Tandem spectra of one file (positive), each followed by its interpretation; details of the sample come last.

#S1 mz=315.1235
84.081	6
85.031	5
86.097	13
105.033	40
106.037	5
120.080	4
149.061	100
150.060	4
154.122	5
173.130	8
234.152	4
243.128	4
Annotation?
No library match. No confident formula. Fragments with one fitting formula: 86.097 C5H12N+, 84.081 C5H10N+. Elutes at 2.3 min.

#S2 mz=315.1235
72.081	5
85.029	4	C4H5O2+
86.097	6
105.033	29	C7H5O+ benzoyl
116.071	4
128.106	5
137.061	4	C8H9O2+
149.061	100	C9H9O2+
150.063	7
173.127	20
175.119	5
202.059	4
234.153	6
268.137	5
273.065	7
What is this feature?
[M+H]+ of C18H18O5, probably Diethylene glycol dibenzoate, O=C(OCCOCCOC(=O)c1ccccc1)c1ccccc1. This scan alone may not settle the call. Estimated probability 0.74. Elutes at 2.3 min.
Chance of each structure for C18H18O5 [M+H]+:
- Diethylene glycol dibenzoate, O=C(OCCOCCOC(=O)c1ccccc1)c1ccccc1 0.74
- something else 0.26

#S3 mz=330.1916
70.066	15	C4H8N+
72.080	9	C4H10N+
85.029	13	C4H5O2+
86.096	15	C5H12N+
95.087	14
105.034	21	C7H5O+
105.071	6	C8H9+
110.072	8
111.077	5
120.079	17
122.071	5
123.081	32	C8H11O+
124.083	7
129.104	5
130.085	6
132.101	6
136.076	16	C8H10NO+
149.060	100	C9H9O2+
151.075	27	C9H11O2+
169.135	5
173.130	5
181.089	4
187.142	5
215.140	37
226.047	5
253.109	5	C13H17O5+ (C3H11NO lost)
What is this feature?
Ion formula probably C16H28NO6+. The call may need more than this one scan. Estimated probability 0.57. Elutes at 2.8 min.

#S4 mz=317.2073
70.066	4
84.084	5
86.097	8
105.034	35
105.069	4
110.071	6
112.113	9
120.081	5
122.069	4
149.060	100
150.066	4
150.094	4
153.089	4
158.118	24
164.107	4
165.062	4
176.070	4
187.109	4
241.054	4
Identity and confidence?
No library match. Ranked ion formulas (unconfirmed): C15H29N2O5+ 0.36. Fragments with one fitting formula: 120.081 C8H10N+, 112.113 C7H14N+, 86.097 C5H12N+. Elutes at 2.9 min.

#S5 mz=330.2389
72.081	8	C4H10N+
86.097	11	C5H12N+
105.034	24	C7H5O+
116.107	8	C6H14NO+
120.083	8
123.081	7	C8H11O+
129.105	7
132.084	4
140.076	4
149.060	100	C9H9O2+
150.066	8
162.053	5
171.151	12	C9H19N2O+
173.129	10	C8H17N2O2+
185.165	7	C10H21N2O+
186.169	4
208.116	4
215.111	5
243.132	4
265.134	4
290.143	4
Best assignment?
C16H32N3O4+; most likely C16H31N3O4 as [M+H]+. No structure assigned. This scan alone may not settle the call. Estimated probability 0.90. Elutes at 3.0 min.
Chance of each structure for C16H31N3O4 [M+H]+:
- Val-Val-Ile, CCC(C)C(NC(=O)C(NC(=O)C(N)C(C)C)C(C)C)C(=O)O 0.06
- Val-Val-Leu, CC(C)CC(NC(=O)C(NC(=O)C(N)C(C)C)C(C)C)C(=O)O 0.04
- something else 0.90

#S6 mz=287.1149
120.081	8	C8H10N+
145.077	8	C9H9N2+
146.096	3
157.075	4
158.085	7
170.072	4
172.088	100	C10H10N3+
173.108	62	C11H13N2+
174.111	7
175.087	3
189.104	5	C11H13N2O+ (C3H2N2O2 lost)
190.099	6	C10H12N3O+ (C4H3NO2 lost)
198.067	30	C11H8N3O+ (C3H7NO2 lost)
198.103	12	C12H12N3+ (C2H3NO3 lost)
199.071	5
199.101	3
200.083	16	C11H10N3O+ (C3H5NO2 lost)
201.089	2
216.077	37	C11H10N3O2+ (C3H5NO lost)
216.114	17	C12H14N3O+ (C2HNO2 lost)
217.081	5
217.117	3
243.089	89	C12H11N4O2+ (C2H4O lost)
244.107	30	C13H14N3O2+ (HNCO lost)
245.112	3
269.105	5	C14H13N4O2+ (H2O lost)
270.089	3
287.115	77	precursor
What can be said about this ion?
[M+H]+ of C14H14N4O3, probably 10-(2-hydroxyethyl)-7,8-dimethylbenzo[g]pteridine-2,4-dione, Cc1cc2nc3c(=O)[nH]c(=O)nc-3n(CCO)c2cc1C. Estimated probability 0.77. Elutes at 3.0 min.
Chance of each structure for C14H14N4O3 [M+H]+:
- 10-(2-hydroxyethyl)-7,8-dimethylbenzo[g]pteridine-2,4-dione, Cc1cc2nc3c(=O)[nH]c(=O)nc-3n(CCO)c2cc1C 0.77
- something else 0.23

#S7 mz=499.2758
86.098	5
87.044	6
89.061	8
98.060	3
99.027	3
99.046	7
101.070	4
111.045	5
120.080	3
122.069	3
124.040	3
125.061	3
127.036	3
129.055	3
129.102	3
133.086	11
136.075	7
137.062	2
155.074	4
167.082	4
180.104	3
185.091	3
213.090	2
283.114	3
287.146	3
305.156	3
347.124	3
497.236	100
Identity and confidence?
Ion formula probably C22H43O12+. Some main peaks are unassigned, so the spectrum may be mixed. Elutes at 3.2 min.

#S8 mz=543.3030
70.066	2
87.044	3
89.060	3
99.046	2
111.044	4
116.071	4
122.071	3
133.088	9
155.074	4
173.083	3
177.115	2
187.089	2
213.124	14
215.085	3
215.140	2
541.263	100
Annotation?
The ion is C24H47O13+. This scan alone may not settle the call. Some main peaks are unassigned, so the spectrum may be mixed. Elutes at 3.3 min.

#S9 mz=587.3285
83.050	7	C5H7O+
87.044	27	C4H7O2+
89.060	70	C4H9O2+
99.045	30	C5H7O2+
111.045	24	C6H7O2+
113.060	5	C6H9O2+
125.060	15	C7H9O2+
129.056	9	C6H9O3+
131.071	11	C6H11O3+
133.086	100	C6H13O3+
134.090	5
137.060	10	C8H9O2+
151.098	6
155.071	49	C8H11O3+
156.074	4
173.082	16	C8H13O4+
175.097	13	C8H15O4+
177.113	31	C8H17O4+
195.123	9	C8H19O5+
199.097	10	C10H15O4+
217.108	7	C10H17O5+
239.149	6	C10H23O6+
243.125	9	C12H19O5+
261.134	8	C12H21O6+
287.150	8	C14H23O6+
305.161	7	C14H25O7+
331.175	8
587.328	10	precursor
Best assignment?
C26H51O14+; most likely C26H50O14 as [M+H]+. No structure assigned. Estimated probability 0.71. Elutes at 3.3 min.

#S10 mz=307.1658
122.060	3
124.076	6	C7H10NO+
126.090	5
136.076	61	C8H10NO+
137.079	5
138.091	48	C8H12NO+
139.095	4
152.072	9	C8H10NO2+
164.071	100	C9H10NO2+
165.074	11
180.103	2
182.085	4
243.111	2
What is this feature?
The ion is C16H23N2O4+. This scan alone may not settle the call. Estimated probability 0.93. Elutes at 3.4 min.

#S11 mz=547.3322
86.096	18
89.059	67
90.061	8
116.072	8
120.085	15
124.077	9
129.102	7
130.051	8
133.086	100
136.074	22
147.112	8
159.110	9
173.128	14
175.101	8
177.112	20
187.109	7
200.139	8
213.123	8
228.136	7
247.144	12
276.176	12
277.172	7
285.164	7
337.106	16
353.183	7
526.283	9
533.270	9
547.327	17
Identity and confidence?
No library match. No confident formula. Fragments with one fitting formula: 147.112 C6H15N2O2+, 124.077 C7H10NO+, 116.072 C5H10NO2+, 89.059 C4H9O2+, 86.096 C5H12N+. Elutes at 3.4 min.

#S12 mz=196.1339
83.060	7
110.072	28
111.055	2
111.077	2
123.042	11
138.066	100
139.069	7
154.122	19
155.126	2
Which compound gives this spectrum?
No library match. No confident formula. Losses from the precursor: C2H2O to 154.122. Elutes at 3.5 min.

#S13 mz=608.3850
86.097	10
87.045	8	C4H7O2+
89.060	61	C4H9O2+
131.070	10	C6H11O3+
133.086	100	C6H13O3+
134.091	8
136.074	6
171.116	5	C13H15+
173.129	4
175.098	11	C8H15O4+
177.113	35	C8H17O4+
180.101	9
201.125	6
217.118	7
221.138	12	C10H21O5+
223.155	5	C10H23O5+
229.121	5	C15H17O2+
249.158	6
277.156	5
309.192	5	C14H29O7+
397.184	5
403.210	40
404.218	11
527.284	26
528.304	7	C23H46NO12+ (C3H12O2 lost)
591.364	21	C26H55O14+ (NH3 lost)
592.369	9
608.386	12	precursor
What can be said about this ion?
[M+NH4]+ of C26H54O14, probably HO-PEG13-OH, OCCOCCOCCOCCOCCOCCOCCOCCOCCOCCOCCOCCOCCO. Likely class: Organooxygen compounds. Estimated probability 0.89. Elutes at 3.5 min.
Chance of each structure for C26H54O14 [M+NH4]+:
- HO-PEG13-OH, OCCOCCOCCOCCOCCOCCOCCOCCOCCOCCOCCOCCOCCO 0.89
- something else 0.11

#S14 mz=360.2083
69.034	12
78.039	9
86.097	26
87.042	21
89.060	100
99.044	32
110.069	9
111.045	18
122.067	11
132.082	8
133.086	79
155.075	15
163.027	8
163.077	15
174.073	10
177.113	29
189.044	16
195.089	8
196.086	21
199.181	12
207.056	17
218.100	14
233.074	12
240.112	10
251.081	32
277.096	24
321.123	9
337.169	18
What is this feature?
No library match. No confident formula. Fragments with one fitting formula: 132.082 C9H10N+, 89.060 C4H9O2+, 86.097 C5H12N+. Elutes at 3.6 min.

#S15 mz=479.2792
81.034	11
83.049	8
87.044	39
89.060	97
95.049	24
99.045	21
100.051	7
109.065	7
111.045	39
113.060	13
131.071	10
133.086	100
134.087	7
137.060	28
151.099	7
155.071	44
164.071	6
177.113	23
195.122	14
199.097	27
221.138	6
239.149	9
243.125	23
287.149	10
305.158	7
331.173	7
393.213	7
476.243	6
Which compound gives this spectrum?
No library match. No confident formula. Fragments with one fitting formula: 155.071 C8H11O3+, 89.060 C4H9O2+, 87.044 C4H7O2+, 81.034 C5H5O+. Elutes at 3.6 min.

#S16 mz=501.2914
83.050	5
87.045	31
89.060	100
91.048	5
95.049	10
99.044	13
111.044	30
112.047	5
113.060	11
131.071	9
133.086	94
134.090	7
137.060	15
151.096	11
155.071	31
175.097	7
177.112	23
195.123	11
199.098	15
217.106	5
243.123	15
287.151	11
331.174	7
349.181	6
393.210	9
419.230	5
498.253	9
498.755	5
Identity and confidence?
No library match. Ranked ion formulas (unconfirmed): C26H45O7S+ 0.12. Fragments with one fitting formula: 89.060 C4H9O2+, 87.045 C4H7O2+, 83.050 C5H7O+. Elutes at 3.7 min.

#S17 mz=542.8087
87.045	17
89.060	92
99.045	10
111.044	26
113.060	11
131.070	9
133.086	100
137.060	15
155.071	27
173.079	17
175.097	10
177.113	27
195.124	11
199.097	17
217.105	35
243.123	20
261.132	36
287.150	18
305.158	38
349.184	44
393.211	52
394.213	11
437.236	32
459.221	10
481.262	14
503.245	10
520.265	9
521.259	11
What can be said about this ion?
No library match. No confident formula. Fragments with one fitting formula: 99.045 C5H7O2+, 89.060 C4H9O2+, 87.045 C4H7O2+. Elutes at 3.7 min.

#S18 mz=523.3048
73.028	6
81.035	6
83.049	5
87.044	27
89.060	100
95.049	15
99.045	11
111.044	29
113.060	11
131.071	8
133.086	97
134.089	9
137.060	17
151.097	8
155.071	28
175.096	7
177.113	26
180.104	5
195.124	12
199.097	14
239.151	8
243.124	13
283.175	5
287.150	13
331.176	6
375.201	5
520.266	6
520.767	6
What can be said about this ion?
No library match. Ranked ion formulas (unconfirmed): C25H48O9P+ 0.31. Fragments with one fitting formula: 131.071 C6H11O3+, 99.045 C5H7O2+, 89.060 C4H9O2+, 87.044 C4H7O2+, 81.035 C5H5O+, 73.028 C3H5O2+. Elutes at 3.7 min.

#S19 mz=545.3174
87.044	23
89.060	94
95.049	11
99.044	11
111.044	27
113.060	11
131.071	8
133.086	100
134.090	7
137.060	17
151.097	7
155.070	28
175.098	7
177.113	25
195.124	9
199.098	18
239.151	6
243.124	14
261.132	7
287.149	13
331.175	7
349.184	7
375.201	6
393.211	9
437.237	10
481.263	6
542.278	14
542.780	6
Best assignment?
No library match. No confident formula. Fragments with one fitting formula: 89.060 C4H9O2+, 87.044 C4H7O2+. Elutes at 3.8 min.

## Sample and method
Species: Homo sapiens
Acquired on: maXis
Study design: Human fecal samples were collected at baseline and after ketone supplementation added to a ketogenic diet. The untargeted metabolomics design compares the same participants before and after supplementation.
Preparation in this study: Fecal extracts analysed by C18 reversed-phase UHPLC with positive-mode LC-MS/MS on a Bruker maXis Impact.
Material: feces
Time: post supplementation
Treatment: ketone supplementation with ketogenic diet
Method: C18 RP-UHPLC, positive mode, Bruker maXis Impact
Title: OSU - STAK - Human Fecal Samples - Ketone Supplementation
